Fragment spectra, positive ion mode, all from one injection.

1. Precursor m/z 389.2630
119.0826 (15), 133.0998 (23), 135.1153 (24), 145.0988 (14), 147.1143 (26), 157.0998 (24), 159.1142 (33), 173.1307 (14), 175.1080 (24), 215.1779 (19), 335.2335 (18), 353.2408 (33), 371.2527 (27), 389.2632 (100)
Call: Neutral losses: H2O to 371.2527, 2 H2O to 353.2408, 3 H2O to 335.2335. Observed at 322 s.

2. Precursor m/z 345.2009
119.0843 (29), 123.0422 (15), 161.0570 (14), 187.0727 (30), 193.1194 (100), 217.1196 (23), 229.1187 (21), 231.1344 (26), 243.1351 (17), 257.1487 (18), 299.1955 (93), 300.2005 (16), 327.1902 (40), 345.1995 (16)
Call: Tentative formulas, best first: C16H29N2O6+, score 0.84. Top candidate: [M+H]+ of C16H28N2O6. Assuming C16H29N2O6+: fragments: 327.1902 C16H27N2O5+, 299.1955 C15H27N2O4+, 257.1487 C12H21N2O4+, 243.1351 C11H19N2O4+, 231.1344 C10H19N2O4+, 229.1187 C10H17N2O4+, 217.1196 C9H17N2O4+, 193.1194 C7H17N2O4+, 187.0727 C7H11N2O4+, 161.0570 C5H9N2O4+, 119.0843 C9H11+. Neutral losses: H2O to 327.1902, CH2O2 to 299.1955. Observed at 390 s.

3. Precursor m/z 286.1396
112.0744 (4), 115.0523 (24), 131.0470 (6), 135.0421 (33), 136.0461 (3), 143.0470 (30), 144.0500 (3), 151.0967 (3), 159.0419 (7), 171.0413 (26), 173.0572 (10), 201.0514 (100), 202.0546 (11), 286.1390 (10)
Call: Tentative formulas, best first: C12H20N3O5+, score 0.23. Observed at 328 s.

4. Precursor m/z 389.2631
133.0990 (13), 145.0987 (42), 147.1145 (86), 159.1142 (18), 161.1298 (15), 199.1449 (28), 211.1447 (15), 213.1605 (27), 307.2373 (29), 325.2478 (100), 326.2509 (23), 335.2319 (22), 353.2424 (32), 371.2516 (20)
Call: Neutral losses: H2O to 371.2516, 2 H2O to 353.2424, 3 H2O to 335.2319, CH2O2 + H2O to 325.2478. Observed at 341 s.

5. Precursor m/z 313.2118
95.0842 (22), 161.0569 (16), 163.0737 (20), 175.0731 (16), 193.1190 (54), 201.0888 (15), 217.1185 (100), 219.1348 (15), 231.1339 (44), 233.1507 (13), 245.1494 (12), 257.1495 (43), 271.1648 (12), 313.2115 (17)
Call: Tentative formulas, best first: C16H29N2O4+, score 0.41. Neutral losses: C3H6 to 271.1648, C4H8 to 257.1495, C5H8 to 245.1494. Observed at 387 s.

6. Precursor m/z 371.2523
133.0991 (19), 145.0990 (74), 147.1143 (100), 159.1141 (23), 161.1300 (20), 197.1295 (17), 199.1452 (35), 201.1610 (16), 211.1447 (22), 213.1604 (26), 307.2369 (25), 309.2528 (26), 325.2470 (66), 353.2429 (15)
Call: Neutral losses: H2O to 353.2429, CH2O2 to 325.2470, CH2O2 + H2O to 307.2369. Observed at 338 s.

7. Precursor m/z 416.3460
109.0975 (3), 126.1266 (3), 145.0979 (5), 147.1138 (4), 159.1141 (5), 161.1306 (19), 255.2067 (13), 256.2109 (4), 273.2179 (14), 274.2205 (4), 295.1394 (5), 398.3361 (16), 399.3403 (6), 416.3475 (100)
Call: Neutral losses: H2O to 398.3361. Fragments with one fitting formula: 126.1266 C8H16N+. Observed at 301 s.

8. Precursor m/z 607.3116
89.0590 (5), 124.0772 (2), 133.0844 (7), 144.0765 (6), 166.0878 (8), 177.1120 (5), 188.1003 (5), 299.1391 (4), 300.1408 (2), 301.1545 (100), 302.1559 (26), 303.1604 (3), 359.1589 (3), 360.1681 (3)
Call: Ion C33H43N4O7+, likely [M+H]+ of C33H42N4O7; structure open. Class: Tetrapyrroles and derivatives. Confidence 0.75. Observed at 290 s.
Peak assignments: 144.0765 = C5H10N3O2+ | 299.1391 = C17H19N2O3+ | 301.1545 = C17H21N2O3+
Possible structures for C33H42N4O7 [M+H]+ (probability): C=CC1=C(C)C(Cc2[nH]c(Cc3[nH]c(C=C4NC(=O)C(C)C4CCO)c(C)c3CCC(=O)O)c(CCC(=O)O)c2C)NC1=O (0.08) | CC=C1C(=O)NC(Cc2[nH]c(Cc3[nH]c(C=C4NC(=O)C(C)C4CC)c(C)c3CCC(=O)O)c(CCC(=O)O)c2C)C1=CO (0.05) | C=CC1=C(C)C(Cc2[nH]c(Cc3[nH]c(CC4NC(=O)C(C)=C4C(C)O)c(C)c3CCC(=O)O)c(CCC(=O)O)c2C)NC1=O (in silico) (0.03) | not listed (0.84)

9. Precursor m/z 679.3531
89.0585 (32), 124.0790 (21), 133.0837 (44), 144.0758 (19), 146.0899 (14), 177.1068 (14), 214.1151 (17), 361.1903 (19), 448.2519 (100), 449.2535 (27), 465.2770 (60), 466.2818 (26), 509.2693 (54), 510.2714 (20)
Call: Fragments with one fitting formula: 144.0758 C5H10N3O2+, 89.0585 C4H9O2+. Often a marker: 89.0585 (polyethylene glycol unit); isomers are possible. Observed at 314 s.

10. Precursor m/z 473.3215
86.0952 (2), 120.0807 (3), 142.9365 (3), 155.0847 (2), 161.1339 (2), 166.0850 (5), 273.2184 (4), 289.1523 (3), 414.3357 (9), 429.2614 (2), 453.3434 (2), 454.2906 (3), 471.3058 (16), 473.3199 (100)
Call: Fragments with one fitting formula: 120.0807 C8H10N+, 86.0952 C5H12N+. Often a marker: 120.0807 (phenylalanine immonium); isomers are possible. Observed at 298 s.

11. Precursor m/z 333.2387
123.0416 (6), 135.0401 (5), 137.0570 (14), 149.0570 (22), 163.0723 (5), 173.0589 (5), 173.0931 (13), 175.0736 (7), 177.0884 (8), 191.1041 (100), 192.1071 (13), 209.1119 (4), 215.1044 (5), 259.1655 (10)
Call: Tentative formulas, best first: C16H33N2O5+, score 0.23. Observed at 362 s.

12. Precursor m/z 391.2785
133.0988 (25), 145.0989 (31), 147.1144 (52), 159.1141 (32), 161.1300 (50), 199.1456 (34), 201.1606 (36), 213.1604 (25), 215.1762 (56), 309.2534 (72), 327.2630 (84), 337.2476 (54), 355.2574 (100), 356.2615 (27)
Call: Neutral losses: 2 H2O to 355.2574, 3 H2O to 337.2476, CH2O2 + H2O to 327.2630. Observed at 323 s.

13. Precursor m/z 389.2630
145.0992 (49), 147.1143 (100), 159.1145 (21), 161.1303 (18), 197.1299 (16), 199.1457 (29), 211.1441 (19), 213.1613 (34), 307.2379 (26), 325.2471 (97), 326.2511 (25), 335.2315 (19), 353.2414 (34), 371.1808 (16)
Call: Neutral losses: 2 H2O to 353.2414, 3 H2O to 335.2315, CH2O2 + H2O to 325.2471. Observed at 343 s.

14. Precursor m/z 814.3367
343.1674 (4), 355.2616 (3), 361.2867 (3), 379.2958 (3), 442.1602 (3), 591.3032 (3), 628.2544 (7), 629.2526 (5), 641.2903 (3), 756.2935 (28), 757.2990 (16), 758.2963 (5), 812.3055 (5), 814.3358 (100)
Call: [M+Na]+ of C40H53N7O6S2; best candidate, uncertain: CN(Cc1csc(C(C)(C)O)n1)C(=O)NC(CCN1CCOCC1)C(=O)NC(CCC(Cc1ccccc1)NC(=O)OCc1cncs1)Cc1ccccc1. A better scan would help confirm this. Confidence 0.64. Observed at 285 s.
Possible structures for C40H53N7O6S2 [M+Na]+ (probability): CN(Cc1csc(C(C)(C)O)n1)C(=O)NC(CCN1CCOCC1)C(=O)NC(CCC(Cc1ccccc1)NC(=O)OCc1cncs1)Cc1ccccc1 (0.64) | not listed (0.36)

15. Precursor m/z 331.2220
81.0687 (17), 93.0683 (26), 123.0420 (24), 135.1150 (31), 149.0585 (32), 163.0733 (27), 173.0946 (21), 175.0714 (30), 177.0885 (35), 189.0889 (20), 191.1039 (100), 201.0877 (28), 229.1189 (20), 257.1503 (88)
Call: Tentative formulas, best first: C19H32NaO3+, score 0.16. Observed at 348 s.

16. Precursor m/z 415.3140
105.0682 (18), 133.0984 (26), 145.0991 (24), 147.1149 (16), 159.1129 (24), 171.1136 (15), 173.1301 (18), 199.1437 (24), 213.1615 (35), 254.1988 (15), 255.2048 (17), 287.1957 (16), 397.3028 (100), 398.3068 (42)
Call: Neutral losses: H2O to 397.3028. Observed at 362 s.

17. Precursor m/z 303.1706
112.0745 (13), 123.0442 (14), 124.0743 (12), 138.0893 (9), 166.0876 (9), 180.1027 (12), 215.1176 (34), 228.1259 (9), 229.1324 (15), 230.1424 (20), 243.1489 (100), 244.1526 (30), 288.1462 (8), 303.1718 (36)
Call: [M+H]+ of C17H22N2O3; a weak lead is CCC1=C(C)C(=O)NC1=Cc1[nH]c(C)c(CCC(=O)O)c1C or something close to it. Class: Tetrapyrroles and derivatives. Confidence 0.51. Observed at 287 s.
Peak assignments: 112.0745 = C6H10NO+ | 123.0442 = C7H7O2+ | 124.0743 = C7H10NO+ | 166.0876 = C9H12NO2+ | 180.1027 = C10H14NO2+ | 215.1176 = C13H15N2O+ (C4H8O2 lost) | 229.1324 = C14H17N2O+ (C3H6O2 lost) | 243.1489 = C15H19N2O+ (C2H4O2 lost) | 303.1718 = precursor
Possible structures for C17H22N2O3 [M+H]+ (probability): CCC1=C(C)C(=O)NC1=Cc1[nH]c(C)c(CCC(=O)O)c1C (0.20) | CCC1=C(CC)C(=Cc2[nH]cc(CCC(=O)O)c2C)NC1=O (0.04) | CCC1=C(C)C(=O)NC1=Cc1cc(C)c(CCCC(=O)O)[nH]1 (0.03) | not listed (0.73)

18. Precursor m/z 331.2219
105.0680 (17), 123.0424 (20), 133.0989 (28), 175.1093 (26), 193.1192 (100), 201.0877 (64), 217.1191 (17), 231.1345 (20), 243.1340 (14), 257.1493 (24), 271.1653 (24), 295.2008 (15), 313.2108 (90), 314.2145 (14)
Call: Tentative formulas, best first: C16H31N2O5+, score 0.78. Top candidate: [M+H]+ of C16H30N2O5. Assuming C16H31N2O5+: main product ions: 313.2108 C16H29N2O4+, 295.2008 C16H27N2O3+, 271.1653 C13H23N2O4+, 257.1493 C12H21N2O4+, 243.1340 C11H19N2O4+, 231.1345 C10H19N2O4+, 217.1191 C9H17N2O4+, 201.0877 C8H13N2O4+, 193.1192 C7H17N2O4+. Neutral losses: H2O to 313.2108, 2 H2O to 295.2008. Observed at 385 s.

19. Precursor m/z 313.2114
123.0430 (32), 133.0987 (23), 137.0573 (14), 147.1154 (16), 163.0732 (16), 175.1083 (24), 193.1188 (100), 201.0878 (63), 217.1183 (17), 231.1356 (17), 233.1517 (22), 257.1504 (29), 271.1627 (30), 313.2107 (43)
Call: Neutral losses: C3H6 to 271.1627, C4H8 to 257.1504. Observed at 351 s.

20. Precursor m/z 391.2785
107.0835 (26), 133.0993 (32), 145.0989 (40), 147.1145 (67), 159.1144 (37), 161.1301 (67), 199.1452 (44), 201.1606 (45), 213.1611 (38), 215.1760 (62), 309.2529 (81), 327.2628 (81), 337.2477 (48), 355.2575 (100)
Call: Neutral losses: 2 H2O to 355.2575, 3 H2O to 337.2477, CH2O2 + H2O to 327.2628. Observed at 325 s.

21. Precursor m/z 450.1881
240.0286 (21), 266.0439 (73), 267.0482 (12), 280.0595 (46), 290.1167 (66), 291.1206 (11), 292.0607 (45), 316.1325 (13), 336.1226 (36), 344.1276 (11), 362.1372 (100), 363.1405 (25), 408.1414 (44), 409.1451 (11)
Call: Tentative formulas, best first: C21H28N3O8+, score 0.14. Neutral losses: C3H6 to 408.1414. Observed at 320 s.

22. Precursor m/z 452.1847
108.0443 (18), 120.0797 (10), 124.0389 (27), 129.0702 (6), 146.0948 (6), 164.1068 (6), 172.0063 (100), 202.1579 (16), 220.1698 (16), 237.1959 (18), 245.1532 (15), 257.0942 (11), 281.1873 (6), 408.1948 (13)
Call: Ion formula probably C21H30N3O6S+. Class: Benzene and substituted derivatives. Confidence 0.67. Observed at 294 s.
Peak assignments: 108.0443 = C6H6NO+ | 120.0797 = C8H10N+ | 124.0389 = C6H6NO2+ | 129.0702 = C10H9+ | 164.1068 = C10H14NO+ | 172.0063 = C6H6NO3S+ | 202.1579 = C14H20N+ | 220.1698 = C14H22NO+ | 237.1959 = C14H25N2O+ | 245.1532 = C16H21O2+ | 281.1873 = C15H25N2O3+ | 408.1948 = C20H30N3O4S+ (CO2 lost)

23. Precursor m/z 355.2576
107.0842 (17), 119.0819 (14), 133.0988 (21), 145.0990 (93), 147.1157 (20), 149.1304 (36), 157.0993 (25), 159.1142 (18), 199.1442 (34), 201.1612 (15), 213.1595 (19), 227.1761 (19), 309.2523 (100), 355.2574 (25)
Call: Neutral losses: CH2O2 to 309.2523. Observed at 339 s.

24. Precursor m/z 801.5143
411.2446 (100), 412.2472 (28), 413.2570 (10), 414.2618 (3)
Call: Ion formula probably C48H72NaO8+. What was isolated is the M+2 isotope of that ion. Observed at 340 s.

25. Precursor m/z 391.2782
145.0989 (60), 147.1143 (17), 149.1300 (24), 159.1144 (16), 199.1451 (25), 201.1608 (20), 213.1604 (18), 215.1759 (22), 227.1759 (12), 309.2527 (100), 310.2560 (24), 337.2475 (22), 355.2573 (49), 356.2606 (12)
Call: Neutral losses: 2 H2O to 355.2573, 3 H2O to 337.2475. Observed at 335 s.

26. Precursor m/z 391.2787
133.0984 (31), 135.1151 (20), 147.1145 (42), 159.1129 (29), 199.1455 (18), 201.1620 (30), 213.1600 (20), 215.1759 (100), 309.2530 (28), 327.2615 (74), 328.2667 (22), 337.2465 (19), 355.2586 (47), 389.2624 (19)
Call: Neutral losses: 2 H2O to 355.2586, 3 H2O to 337.2465, CH2O2 + H2O to 327.2615. Observed at 321 s.

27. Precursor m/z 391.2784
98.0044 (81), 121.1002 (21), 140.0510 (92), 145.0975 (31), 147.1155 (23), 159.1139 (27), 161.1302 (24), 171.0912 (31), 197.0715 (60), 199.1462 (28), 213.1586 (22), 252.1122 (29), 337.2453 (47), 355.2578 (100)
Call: Neutral losses: 2 H2O to 355.2578, 3 H2O to 337.2453. Observed at 330 s.

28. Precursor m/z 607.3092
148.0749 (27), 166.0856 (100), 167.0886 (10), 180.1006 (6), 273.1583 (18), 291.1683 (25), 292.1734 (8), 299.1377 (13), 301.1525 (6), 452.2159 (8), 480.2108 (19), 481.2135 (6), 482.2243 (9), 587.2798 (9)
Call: Ion C33H43N4O7+, likely [M+H]+ of C33H42N4O7; structure open. Class: Tetrapyrroles and derivatives. A better scan would help confirm this. Confidence 0.76. Observed at 283 s.
Peak assignments: 148.0749 = C9H10NO+ | 166.0856 = C9H12NO2+ | 273.1583 = C16H21N2O2+ | 299.1377 = C17H19N2O3+ | 452.2159 = C25H30N3O5+ | 480.2108 = C26H30N3O6+ | 482.2243 = C26H32N3O6+

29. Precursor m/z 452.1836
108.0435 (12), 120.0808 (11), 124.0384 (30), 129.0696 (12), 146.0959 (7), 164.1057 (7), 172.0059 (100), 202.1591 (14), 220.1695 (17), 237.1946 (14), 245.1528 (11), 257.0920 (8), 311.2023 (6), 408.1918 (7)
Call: Ion formula probably C21H30N3O6S+. Class: Benzene and substituted derivatives. Confidence 0.67. Observed at 296 s.
Peak assignments: 108.0435 = C6H6NO+ | 120.0808 = C8H10N+ | 124.0384 = C6H6NO2+ | 129.0696 = C10H9+ | 146.0959 = C10H12N+ | 164.1057 = C10H14NO+ | 172.0059 = C6H6NO3S+ | 202.1591 = C14H20N+ | 220.1695 = C14H22NO+ | 237.1946 = C14H25N2O+ | 245.1528 = C16H21O2+ | 257.0920 = C14H13N2O3+ | 408.1918 = C20H30N3O4S+ (CO2 lost)

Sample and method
Sample origin: Homo sapiens
MS platform: maXis
Preparation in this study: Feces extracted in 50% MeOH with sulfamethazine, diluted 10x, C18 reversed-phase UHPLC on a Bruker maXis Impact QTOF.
This injection: clinical group: HIV infection with opioid and methamphetamine addiction; treatment: no buffer; extract: 50% methanol; method: C18 RP-UHPLC, Bruker maXis Impact; material: feces
Study: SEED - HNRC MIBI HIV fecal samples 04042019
Keywords: CMI, SEED, HIV, fecal, Human
Repository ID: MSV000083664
